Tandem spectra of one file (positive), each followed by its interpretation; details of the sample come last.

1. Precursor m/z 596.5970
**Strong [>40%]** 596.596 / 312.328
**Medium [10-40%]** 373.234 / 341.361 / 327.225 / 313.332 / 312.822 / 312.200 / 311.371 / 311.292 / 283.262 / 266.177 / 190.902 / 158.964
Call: Ion formula probably C38H78NO3+. It comes off at 11.9 min.

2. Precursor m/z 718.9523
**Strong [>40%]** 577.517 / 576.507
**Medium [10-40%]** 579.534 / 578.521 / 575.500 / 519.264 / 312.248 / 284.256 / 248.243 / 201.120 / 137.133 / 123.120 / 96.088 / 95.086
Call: Small ions: 137.133 C10H17+. It comes off at 8.2 min.

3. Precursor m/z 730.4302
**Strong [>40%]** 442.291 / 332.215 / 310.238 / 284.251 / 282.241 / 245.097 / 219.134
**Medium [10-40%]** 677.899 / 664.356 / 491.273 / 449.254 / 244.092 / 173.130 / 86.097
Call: Small ions: 86.097 C5H12N+. Possible markers: 86.097 (leucine or isoleucine immonium). It comes off at 7.8 min.

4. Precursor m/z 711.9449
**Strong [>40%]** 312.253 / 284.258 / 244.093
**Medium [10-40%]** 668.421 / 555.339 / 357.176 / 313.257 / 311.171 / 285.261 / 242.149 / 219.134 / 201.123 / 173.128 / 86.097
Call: Small ions: 86.097 C5H12N+. Possible markers: 86.097 (leucine or isoleucine immonium). It comes off at 7.8 min.

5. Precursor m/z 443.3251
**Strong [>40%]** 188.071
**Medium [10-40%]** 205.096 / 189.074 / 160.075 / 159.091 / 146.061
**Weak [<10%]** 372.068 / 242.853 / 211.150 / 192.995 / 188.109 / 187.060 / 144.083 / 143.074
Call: [M+H]+ of C27H42N2O3; a weak lead is C16:0 N-Acyl Tryptophan, CCCCCCCCCCCCCCCC(=O)NC(Cc1c[nH]c2ccccc12)C(=O)O or something close to it. It comes off at 8.3 min.
Peaks:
146.061 C9H8NO+
159.091 C10H11N2+
160.075 C10H10NO+
188.071 C11H10NO2+
188.109 C12H14NO+
205.096 C11H13N2O2+
211.150 C16H19+
Candidates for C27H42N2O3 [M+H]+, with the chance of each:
C16:0 N-Acyl Tryptophan, CCCCCCCCCCCCCCCC(=O)NC(Cc1c[nH]c2ccccc12)C(=O)O: 29%
other: 71%

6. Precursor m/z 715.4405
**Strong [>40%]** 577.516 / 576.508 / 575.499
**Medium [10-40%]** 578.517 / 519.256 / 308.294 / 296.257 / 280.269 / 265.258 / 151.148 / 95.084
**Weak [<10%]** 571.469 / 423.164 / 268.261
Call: Not annotated. It comes off at 8.3 min.

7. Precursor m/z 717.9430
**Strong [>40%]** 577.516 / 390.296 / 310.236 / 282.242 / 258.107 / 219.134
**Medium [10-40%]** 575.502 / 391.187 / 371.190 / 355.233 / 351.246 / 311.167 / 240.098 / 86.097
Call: Small ions: 86.097 C5H12N+. Possible markers: 86.097 (leucine or isoleucine immonium). It comes off at 8.0 min.

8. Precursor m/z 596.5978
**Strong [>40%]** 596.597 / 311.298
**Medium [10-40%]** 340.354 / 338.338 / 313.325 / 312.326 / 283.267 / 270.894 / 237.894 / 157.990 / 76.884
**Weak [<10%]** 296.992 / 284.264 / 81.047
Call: Ion formula probably C38H78NO3+. It comes off at 12.5 min.

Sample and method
Source given for the study: environmental samples
Acquired on: maXis
Study design: Bacteria isolated from several cave sites were profiled by untargeted LC-MS/MS metabolomics. Samples were run on multi-well plates together with blank and wash runs.
Preparation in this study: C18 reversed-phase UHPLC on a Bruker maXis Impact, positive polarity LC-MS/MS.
Setting: cave
Material: bacterial isolate
Data set: Cave Bacteria Metabolic Profiling
